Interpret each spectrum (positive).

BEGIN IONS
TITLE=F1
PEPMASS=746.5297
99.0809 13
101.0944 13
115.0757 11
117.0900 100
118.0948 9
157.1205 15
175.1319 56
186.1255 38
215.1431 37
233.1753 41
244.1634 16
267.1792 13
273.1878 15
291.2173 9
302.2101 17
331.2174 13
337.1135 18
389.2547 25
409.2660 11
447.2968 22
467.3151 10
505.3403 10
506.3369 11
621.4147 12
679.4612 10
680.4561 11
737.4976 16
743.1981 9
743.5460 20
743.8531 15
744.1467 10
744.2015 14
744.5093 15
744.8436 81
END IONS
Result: Small ions: 115.0757 C6H11O2+, 99.0809 C6H11O+. No formula scored well. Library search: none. RT 8.4 min.

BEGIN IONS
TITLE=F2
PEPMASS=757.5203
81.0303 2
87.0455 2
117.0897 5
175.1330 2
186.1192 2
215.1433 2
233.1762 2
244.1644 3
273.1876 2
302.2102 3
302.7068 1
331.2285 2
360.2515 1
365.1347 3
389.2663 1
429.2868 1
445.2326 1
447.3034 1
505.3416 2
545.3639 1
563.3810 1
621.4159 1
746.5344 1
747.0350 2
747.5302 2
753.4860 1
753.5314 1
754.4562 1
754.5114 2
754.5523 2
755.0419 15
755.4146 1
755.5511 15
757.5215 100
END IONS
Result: Tentative composition C41H75NO9P+. What was isolated is the M+1 isotope of that ion. RT 8.4 min.

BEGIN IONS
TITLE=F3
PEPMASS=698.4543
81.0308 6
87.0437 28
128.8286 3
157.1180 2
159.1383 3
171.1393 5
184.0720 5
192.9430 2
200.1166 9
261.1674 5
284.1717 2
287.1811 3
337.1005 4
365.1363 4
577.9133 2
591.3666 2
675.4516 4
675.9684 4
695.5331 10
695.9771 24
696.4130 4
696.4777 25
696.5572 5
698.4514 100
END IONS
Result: Small ions: 159.1383 C9H19O2+, 87.0437 C4H7O2+. No formula scored well. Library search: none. RT 8.4 min.

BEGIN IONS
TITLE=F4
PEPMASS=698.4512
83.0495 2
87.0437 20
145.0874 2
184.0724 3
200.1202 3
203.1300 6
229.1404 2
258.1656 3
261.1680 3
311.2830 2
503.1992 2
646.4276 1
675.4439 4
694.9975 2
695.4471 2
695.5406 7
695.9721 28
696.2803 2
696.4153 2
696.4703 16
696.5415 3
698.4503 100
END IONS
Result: Small ions: 87.0437 C4H7O2+, 83.0495 C5H7O+. No formula scored well. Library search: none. RT 8.4 min.

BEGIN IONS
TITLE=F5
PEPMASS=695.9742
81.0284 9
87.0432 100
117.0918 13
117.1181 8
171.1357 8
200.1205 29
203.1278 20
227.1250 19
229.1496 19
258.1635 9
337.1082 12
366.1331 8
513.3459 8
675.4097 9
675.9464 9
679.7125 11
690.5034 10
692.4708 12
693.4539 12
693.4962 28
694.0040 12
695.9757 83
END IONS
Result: Small ions: 117.0918 C6H13O2+, 87.0432 C4H7O2+. No formula scored well. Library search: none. RT 8.4 min.

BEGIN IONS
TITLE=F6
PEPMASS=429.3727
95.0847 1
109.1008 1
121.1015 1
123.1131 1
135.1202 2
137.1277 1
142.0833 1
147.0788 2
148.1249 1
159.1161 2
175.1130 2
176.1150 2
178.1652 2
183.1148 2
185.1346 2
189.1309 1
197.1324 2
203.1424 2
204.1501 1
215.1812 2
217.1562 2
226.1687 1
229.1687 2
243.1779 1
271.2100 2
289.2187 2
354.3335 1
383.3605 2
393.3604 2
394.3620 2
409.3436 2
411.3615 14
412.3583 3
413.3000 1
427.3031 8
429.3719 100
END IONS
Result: Ion formula C29H49O2+; adduct and structure open. RT 8.5 min.

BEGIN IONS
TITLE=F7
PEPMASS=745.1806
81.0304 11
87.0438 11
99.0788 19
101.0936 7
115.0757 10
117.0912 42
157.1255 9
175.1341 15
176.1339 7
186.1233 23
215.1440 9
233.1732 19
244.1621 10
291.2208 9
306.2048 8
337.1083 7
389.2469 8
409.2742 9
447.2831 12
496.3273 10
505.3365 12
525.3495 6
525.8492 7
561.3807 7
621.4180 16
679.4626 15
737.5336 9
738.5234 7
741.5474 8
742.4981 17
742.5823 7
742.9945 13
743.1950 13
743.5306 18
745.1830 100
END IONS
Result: Small ions: 117.0912 C6H13O2+, 115.0757 C6H11O2+, 87.0438 C4H7O2+. No formula scored well. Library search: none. RT 8.5 min.

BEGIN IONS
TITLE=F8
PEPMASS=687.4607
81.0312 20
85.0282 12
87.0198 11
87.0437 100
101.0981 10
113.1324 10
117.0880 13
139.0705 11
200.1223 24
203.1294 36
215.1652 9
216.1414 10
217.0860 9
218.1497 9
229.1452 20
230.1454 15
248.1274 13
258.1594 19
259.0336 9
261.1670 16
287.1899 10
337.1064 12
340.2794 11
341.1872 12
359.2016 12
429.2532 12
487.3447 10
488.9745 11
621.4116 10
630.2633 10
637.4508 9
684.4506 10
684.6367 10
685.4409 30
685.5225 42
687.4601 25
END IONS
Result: Small ions: 113.1324 C8H17+, 87.0437 C4H7O2+, 85.0282 C4H5O2+. No formula scored well. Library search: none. RT 8.5 min.

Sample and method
Source: Homo sapiens
Mass spectrometer: maXis
Study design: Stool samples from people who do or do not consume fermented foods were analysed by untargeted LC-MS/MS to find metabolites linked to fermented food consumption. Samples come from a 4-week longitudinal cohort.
Material: feces
Study: Danone fermentation study
MassIVE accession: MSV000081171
